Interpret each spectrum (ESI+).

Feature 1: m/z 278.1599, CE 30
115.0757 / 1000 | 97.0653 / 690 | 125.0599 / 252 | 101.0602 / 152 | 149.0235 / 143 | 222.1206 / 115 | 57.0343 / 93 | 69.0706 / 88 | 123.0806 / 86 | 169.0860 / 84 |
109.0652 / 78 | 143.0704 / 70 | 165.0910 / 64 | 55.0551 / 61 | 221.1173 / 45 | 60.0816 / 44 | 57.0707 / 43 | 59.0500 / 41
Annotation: Likely formula C12H20O6 ([M+NH4]+, ion C12H24NO6+). Estimated probability 0.80. Elutes at 389 s.
Fragment ions: 169.0860 = C9H13O3+; 165.0910 = C10H13O2+; 149.0235 = C8H5O3+; 143.0704 = C7H11O3+; 125.0599 = C7H9O2+; 123.0806 = C8H11O+; 115.0757 = C6H11O2+; 109.0652 = C7H9O+; 101.0602 = C5H9O2+; 97.0653 = C6H9O+; 69.0706 = C5H9+; 59.0500 = C3H7O+; 57.0707 = C4H9+; 57.0343 = C3H5O+; 55.0551 = C4H7+

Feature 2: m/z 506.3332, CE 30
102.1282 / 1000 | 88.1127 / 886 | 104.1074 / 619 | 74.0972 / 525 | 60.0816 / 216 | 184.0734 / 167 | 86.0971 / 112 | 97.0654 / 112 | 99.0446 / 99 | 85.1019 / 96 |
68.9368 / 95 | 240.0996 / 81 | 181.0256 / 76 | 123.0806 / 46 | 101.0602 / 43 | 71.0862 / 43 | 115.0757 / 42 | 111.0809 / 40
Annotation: Ion formula probably C25H48NO9+. This spectrum alone may not be enough to confirm it. Estimated probability 0.74. The spectrum may be mixed. Elutes at 378 s.
Fragment ions: 184.0734 = C9H12O4+•; 123.0806 = C8H11O+; 115.0757 = C6H11O2+; 111.0809 = C7H11O+; 101.0602 = C5H9O2+; 99.0446 = C5H7O2+; 97.0654 = C6H9O+; 85.1019 = C6H13+; 71.0862 = C5H11+

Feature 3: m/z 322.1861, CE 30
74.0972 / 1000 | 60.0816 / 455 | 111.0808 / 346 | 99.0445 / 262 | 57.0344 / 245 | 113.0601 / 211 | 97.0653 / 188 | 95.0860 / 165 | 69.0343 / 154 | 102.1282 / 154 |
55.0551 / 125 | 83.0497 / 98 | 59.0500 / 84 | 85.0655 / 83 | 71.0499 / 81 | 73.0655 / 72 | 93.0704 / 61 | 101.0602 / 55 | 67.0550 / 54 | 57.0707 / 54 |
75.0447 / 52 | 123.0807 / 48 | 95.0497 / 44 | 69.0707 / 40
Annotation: Ion formula probably C14H28NO7+. Estimated probability 0.76. Elutes at 383 s.
Fragment ions: 123.0807 = C8H11O+; 113.0601 = C6H9O2+; 111.0808 = C7H11O+; 101.0602 = C5H9O2+; 99.0445 = C5H7O2+; 97.0653 = C6H9O+; 95.0860 = C7H11+; 95.0497 = C6H7O+; 93.0704 = C7H9+; 85.0655 = C5H9O+; 83.0497 = C5H7O+; 75.0447 = C3H7O2+; 73.0655 = C4H9O+; 71.0499 = C4H7O+; 69.0707 = C5H9+; 69.0343 = C4H5O+; 67.0550 = C5H7+; 59.0500 = C3H7O+; 57.0707 = C4H9+; 57.0344 = C3H5O+; 55.0551 = C4H7+

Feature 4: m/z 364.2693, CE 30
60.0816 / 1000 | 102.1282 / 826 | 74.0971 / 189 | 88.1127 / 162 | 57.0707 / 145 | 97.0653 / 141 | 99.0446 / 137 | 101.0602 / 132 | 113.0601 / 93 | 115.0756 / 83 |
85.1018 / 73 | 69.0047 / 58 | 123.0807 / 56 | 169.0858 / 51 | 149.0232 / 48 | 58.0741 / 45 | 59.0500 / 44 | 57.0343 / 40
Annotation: Ion formula probably C18H38NO6+. Estimated probability 0.88. The spectrum may be mixed. Elutes at 386 s.
Fragment ions: 169.0858 = C9H13O3+; 123.0807 = C8H11O+; 115.0756 = C6H11O2+; 113.0601 = C6H9O2+; 101.0602 = C5H9O2+; 99.0446 = C5H7O2+; 97.0653 = C6H9O+; 85.1018 = C6H13+; 59.0500 = C3H7O+; 57.0707 = C4H9+; 57.0343 = C3H5O+

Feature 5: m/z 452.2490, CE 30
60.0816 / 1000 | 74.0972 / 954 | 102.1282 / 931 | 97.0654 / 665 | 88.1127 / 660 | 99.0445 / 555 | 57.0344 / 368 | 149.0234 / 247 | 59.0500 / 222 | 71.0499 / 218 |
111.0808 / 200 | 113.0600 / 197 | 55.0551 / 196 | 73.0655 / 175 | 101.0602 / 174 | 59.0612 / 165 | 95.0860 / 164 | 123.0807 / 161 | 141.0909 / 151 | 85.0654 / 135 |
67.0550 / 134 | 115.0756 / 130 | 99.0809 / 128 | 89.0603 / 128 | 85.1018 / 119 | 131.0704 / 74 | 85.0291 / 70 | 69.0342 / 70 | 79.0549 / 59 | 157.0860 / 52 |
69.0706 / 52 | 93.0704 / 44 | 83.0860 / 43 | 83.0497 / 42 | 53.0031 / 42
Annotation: Fragments with one fitting formula: 157.0860 C8H13O3+, 141.0909 C8H13O2+, 131.0704 C6H11O3+, 123.0807 C8H11O+, 115.0756 C6H11O2+, 113.0600 C6H9O2+, 111.0808 C7H11O+, 102.1282 C6H16N+, 101.0602 C5H9O2+, 99.0809 C6H11O+, 99.0445 C5H7O2+, 97.0654 C6H9O+, 95.0860 C7H11+, 89.0603 C4H9O2+, 88.1127 C5H14N+, 85.1018 C6H13+, 85.0654 C5H9O+, 85.0291 C4H5O2+, 79.0549 C6H7+, 74.0972 C4H12N+, 73.0655 C4H9O+, 69.0342 C4H5O+, 67.0550 C5H7+. Elutes at 383 s.

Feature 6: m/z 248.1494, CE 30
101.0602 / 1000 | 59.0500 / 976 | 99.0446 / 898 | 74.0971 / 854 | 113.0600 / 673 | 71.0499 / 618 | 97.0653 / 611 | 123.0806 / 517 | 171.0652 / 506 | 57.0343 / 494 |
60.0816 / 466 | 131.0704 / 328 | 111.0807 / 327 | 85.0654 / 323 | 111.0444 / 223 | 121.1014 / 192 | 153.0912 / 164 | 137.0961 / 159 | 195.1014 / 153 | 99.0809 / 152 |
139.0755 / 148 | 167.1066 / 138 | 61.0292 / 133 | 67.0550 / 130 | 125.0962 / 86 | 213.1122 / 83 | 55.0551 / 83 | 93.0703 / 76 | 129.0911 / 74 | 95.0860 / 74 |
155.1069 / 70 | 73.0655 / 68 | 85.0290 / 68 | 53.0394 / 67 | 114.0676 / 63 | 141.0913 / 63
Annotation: Ion formula probably C11H22NO5+. Estimated probability 0.87. Elutes at 383 s.
Fragment ions: 213.1122 = C11H17O4+ (loss of H2O + NH3); 195.1014 = C11H15O3+ (loss of 2 H2O + NH3); 171.0652 = C8H11O4+ (loss of C3H11NO); 167.1066 = C10H15O2+ (loss of CH7NO3); 155.1069 = C9H15O2+ (loss of C2H7NO3); 153.0912 = C9H13O2+ (loss of C2H9NO3); 141.0913 = C8H13O2+; 139.0755 = C8H11O2+; 137.0961 = C9H13O+; 131.0704 = C6H11O3+; 129.0911 = C7H13O2+; 125.0962 = C8H13O+; 123.0806 = C8H11O+; 121.1014 = C9H13+; 113.0600 = C6H9O2+; 111.0807 = C7H11O+; 111.0444 = C6H7O2+; 101.0602 = C5H9O2+; 99.0809 = C6H11O+; 99.0446 = C5H7O2+; 97.0653 = C6H9O+; 95.0860 = C7H11+; 93.0703 = C7H9+; 85.0654 = C5H9O+; 85.0290 = C4H5O2+; 73.0655 = C4H9O+; 71.0499 = C4H7O+; 67.0550 = C5H7+; 61.0292 = C2H5O2+; 59.0500 = C3H7O+; 57.0343 = C3H5O+; 55.0551 = C4H7+; 53.0394 = C4H5+

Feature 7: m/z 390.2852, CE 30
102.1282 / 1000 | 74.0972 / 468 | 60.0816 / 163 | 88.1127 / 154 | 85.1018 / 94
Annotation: Formula candidates: C20H40NO6+ 0.84. Fragments with one fitting formula: 102.1282 C6H16N+, 88.1127 C5H14N+, 85.1018 C6H13+, 74.0972 C4H12N+. Elutes at 381 s.

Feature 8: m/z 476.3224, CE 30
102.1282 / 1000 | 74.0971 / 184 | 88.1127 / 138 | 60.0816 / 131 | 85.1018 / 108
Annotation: Formula candidates: C24H46NO8+ 0.82. Fragments with one fitting formula: 102.1282 C6H16N+, 88.1127 C5H14N+, 85.1018 C6H13+, 74.0971 C4H12N+. Elutes at 382 s.

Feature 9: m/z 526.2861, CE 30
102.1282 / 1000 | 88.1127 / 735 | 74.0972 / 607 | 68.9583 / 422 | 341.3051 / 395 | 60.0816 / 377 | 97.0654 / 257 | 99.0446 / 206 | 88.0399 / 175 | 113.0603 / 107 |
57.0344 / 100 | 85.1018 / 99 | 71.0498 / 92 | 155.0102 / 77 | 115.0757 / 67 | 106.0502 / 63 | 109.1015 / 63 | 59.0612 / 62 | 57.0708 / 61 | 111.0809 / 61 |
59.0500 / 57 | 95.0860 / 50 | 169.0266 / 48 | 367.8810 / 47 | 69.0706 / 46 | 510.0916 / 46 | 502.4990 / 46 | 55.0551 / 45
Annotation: Formula candidates: C23H44NO12+ 0.76. Assuming C23H44NO12+: fragments: 341.3051 C21H41O3+, 115.0757 C6H11O2+, 113.0603 C6H9O2+, 111.0809 C7H11O+, 109.1015 C8H13+, 99.0446 C5H7O2+, 97.0654 C6H9O+, 95.0860 C7H11+, 85.1018 C6H13+, 71.0498 C4H7O+, 69.0706 C5H9+, 59.0500 C3H7O+, 57.0708 C4H9+, 57.0344 C3H5O+, 55.0551 C4H7+. Elutes at 387 s.

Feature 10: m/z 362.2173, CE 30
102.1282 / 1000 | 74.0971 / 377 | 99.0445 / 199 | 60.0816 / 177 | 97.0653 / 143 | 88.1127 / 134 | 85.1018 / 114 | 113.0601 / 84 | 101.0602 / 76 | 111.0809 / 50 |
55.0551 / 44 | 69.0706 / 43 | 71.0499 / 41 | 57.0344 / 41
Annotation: Ion formula probably C17H32NO7+. Estimated probability 0.88. Elutes at 381 s.
Fragment ions: 113.0601 = C6H9O2+; 111.0809 = C7H11O+; 101.0602 = C5H9O2+; 99.0445 = C5H7O2+; 97.0653 = C6H9O+; 85.1018 = C6H13+; 71.0499 = C4H7O+; 69.0706 = C5H9+; 57.0344 = C3H5O+; 55.0551 = C4H7+

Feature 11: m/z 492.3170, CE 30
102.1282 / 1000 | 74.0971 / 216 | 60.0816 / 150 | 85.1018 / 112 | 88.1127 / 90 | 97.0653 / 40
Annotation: Formula candidates: C24H46NO9+ 0.87. Assuming C24H46NO9+: fragments: 97.0653 C6H9O+, 85.1018 C6H13+. Elutes at 390 s.

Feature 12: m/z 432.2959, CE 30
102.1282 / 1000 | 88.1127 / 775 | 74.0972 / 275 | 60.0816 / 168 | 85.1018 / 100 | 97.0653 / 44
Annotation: Ion formula probably C22H42NO7+. Estimated probability 0.50. Elutes at 378 s.
Fragment ions: 97.0653 = C6H9O+; 85.1018 = C6H13+

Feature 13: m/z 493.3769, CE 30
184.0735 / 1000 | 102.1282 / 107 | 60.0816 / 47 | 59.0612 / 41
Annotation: Ion formula probably C25H54N2O5P+. Estimated probability 0.74. Elutes at 378 s.
Chance of each structure for C25H53N2O5P [M+H]+: 26% CCCCCCCCCCCCCCCCCC(=O)NCCOP(=O)([O-])OCC[N+](C)(C)C; 10% CCCCCCCCCCCCCC(=O)NC(CCCC)COP(=O)([O-])OCC[N+](C)(C)C; 64% not listed
Fragment ions: 184.0735 = C5H15NO4P+; 102.1282 = C6H16N+; 60.0816 = C3H10N+; 59.0612 = C2H7N2+

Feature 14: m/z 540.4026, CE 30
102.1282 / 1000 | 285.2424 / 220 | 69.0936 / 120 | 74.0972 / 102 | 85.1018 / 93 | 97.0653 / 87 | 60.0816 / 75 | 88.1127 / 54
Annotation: Formula candidates: C27H59NO7P+ 0.51. Top candidate: [M+H]+ of C27H58NO7P. Assuming C27H59NO7P+: assigned ions: 285.2424 C17H33O3+, 102.1282 C6H16N+, 97.0653 C6H9O+, 88.1127 C5H14N+, 85.1018 C6H13+, 74.0972 C4H12N+, 60.0816 C3H10N+. Elutes at 379 s.

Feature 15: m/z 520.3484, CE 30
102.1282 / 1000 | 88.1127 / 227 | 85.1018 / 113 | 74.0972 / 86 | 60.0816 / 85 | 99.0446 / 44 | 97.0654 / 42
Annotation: Formula candidates: C26H50NO9+ 0.85. Assuming C26H50NO9+: main product ions: 99.0446 C5H7O2+, 97.0654 C6H9O+, 85.1018 C6H13+. Elutes at 378 s.

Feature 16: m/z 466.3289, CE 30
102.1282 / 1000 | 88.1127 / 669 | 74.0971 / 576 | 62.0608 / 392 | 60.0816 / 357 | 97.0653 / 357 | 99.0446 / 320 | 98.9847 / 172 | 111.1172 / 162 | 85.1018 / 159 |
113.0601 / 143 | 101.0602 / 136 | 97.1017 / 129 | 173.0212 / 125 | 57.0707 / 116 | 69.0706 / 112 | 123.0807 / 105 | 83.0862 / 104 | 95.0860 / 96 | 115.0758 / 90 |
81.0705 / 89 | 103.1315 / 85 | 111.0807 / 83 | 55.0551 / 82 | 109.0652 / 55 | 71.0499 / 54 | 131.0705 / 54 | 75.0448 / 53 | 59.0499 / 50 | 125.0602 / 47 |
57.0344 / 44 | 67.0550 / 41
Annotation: Tentatively the lipid LPE O-18:1 (C23H48NO6P, [M+H]+). This spectrum alone may not be enough to confirm it. Estimated probability 0.52. The spectrum may be mixed. Elutes at 379 s.
Fragment ions: 173.0212 = C3H10O6P+; 131.0705 = C6H11O3+; 125.0602 = C7H9O2+; 123.0807 = C8H11O+; 115.0758 = C6H11O2+; 113.0601 = C6H9O2+; 111.1172 = C8H15+; 111.0807 = C7H11O+; 109.0652 = C7H9O+; 102.1282 = C6H16N+; 101.0602 = C5H9O2+; 99.0446 = C5H7O2+; 98.9847 = H4O4P+; 97.1017 = C7H13+; 97.0653 = C6H9O+; 95.0860 = C7H11+; 88.1127 = C5H14N+; 85.1018 = C6H13+; 83.0862 = C6H11+; 81.0705 = C6H9+; 75.0448 = C3H7O2+; 74.0971 = C4H12N+; 71.0499 = C4H7O+; 69.0706 = C5H9+; 67.0550 = C5H7+; 62.0608 = C2H8NO+; 60.0816 = C3H10N+; 59.0499 = C3H7O+; 57.0707 = C4H9+; 57.0344 = C3H5O+; 55.0551 = C4H7+

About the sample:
Species: Homo sapiens
Instrument: Thermo Q Exactive Orbitrap
Sample metadata: strain: MiaPaCa-2; material: pancreatic cancer cells; extract: methanol/MTBE/water lipid extraction (upper MTBE phase); chromatography: Reversed phase; Cadenza CD-C18 HPLC column (3.0 μm) 2.0 mm i.d. x 150 mm length (Imtakt, CD025)
Project: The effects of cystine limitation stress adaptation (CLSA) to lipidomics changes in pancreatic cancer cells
